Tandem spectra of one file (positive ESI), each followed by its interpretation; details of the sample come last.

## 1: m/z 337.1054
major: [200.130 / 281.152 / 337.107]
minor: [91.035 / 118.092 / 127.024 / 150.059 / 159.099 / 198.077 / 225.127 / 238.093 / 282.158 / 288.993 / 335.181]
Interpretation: Tentative composition C18H18NaO5+. This ion alone may not settle the call. Observed at 51 s.

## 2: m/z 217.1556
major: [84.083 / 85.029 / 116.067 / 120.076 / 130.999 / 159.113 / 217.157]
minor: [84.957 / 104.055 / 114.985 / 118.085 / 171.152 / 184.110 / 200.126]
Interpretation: Tentative composition C10H21N2O3+. Observed at 45 s.

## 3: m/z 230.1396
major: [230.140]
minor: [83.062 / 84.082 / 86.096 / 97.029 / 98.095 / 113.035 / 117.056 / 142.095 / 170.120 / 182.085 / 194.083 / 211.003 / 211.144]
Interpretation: Tentative composition C11H20NO4+. Observed at 42 s.

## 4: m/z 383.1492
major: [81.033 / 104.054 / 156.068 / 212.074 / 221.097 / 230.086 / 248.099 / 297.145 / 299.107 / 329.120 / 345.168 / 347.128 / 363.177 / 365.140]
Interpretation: Tentative composition C22H23O6+. A better scan would help confirm this. Observed at 39 s.
Peak assignments: 81.033: C5H5O+; 221.097: C16H13O+; 299.107: C21H15O2+; 329.120: C22H17O3+; 347.128: C22H19O4+; 365.140: C22H21O5+

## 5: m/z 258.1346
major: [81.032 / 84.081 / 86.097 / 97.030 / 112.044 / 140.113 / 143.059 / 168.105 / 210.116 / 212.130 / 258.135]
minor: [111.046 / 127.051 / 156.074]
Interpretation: Tentative composition C12H20NO5+. Observed at 40 s.

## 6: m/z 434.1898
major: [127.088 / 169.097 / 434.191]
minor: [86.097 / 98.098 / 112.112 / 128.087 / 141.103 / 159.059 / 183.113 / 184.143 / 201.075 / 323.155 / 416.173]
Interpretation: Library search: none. No confident formula. Fragments with one fitting formula: 112.112 C7H14N+, 86.097 C5H12N+. Observed at 46 s.

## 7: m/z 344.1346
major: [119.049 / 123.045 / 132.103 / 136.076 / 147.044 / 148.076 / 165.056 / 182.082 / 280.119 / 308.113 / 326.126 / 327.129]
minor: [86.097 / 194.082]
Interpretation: [M+H]+ of C15H21NO8; probably N-Fructosyl tyrosine, O=C(O)C(Cc1ccc(O)cc1)NCC1(O)OC(CO)C(O)C1O or a near isomer. Class: Carboxylic acids and derivatives. Observed at 31 s.
Peak assignments: 86.097: C5H12N+; 119.049: C8H7O+; 123.045: C7H7O2+; 132.103: C6H14NO2+; 136.076: C8H10NO+; 147.044: C9H7O2+; 148.076: C9H10NO+; 165.056: C9H9O3+; 182.082: C9H12NO3+; 194.082: C10H12NO3+; 280.119: C14H18NO5+; 308.113: C15H18NO6+; 326.126: C15H20NO7+
Candidates for C15H21NO8 [M+H]+, with the chance of each: 0.18 N-(1-deoxy-fructopyranos-1-yl)-tyrosine betaine, O=C(O)C(Cc1ccc(O)cc1)NCC1(O)OCC(O)C(O)C1O; 0.17 N-Fructosyl tyrosine, O=C(O)C(Cc1ccc(O)cc1)NCC1(O)OC(CO)C(O)C1O; 0.03 O=C(O)C(Cc1ccc(O)cc1)NCC(=O)C(O)C(O)C(O)CO; 0.62 other

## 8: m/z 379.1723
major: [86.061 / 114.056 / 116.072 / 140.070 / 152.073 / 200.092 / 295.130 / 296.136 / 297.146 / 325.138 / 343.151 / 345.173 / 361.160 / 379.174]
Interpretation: Likely formula C15H26N2O9 ([M+H]+, ion C15H27N2O9+). Observed at 40 s.
Peak assignments: 86.061: C4H8NO+; 114.056: C5H8NO2+; 116.072: C5H10NO2+; 140.070: C7H10NO2+; 200.092: C9H14NO4+; 295.130: C14H19N2O5+; 297.146: C14H21N2O5+; 343.151: C15H23N2O7+; 361.160: C15H25N2O8+; 379.174: precursor

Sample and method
Source: Homo sapiens
MS platform: maXis
Preparation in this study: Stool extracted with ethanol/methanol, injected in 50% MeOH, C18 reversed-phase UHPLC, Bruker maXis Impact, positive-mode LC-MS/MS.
Sample metadata: recent antibiotic use: Never; extract: ethanol extraction; clinical group: rotavirus vaccine responder; material: stool
Dataset: CMI - UVA Fecal Metabolomics 10.11.2018
Keywords: CMI, GNPS, Fecal, Metabolomics
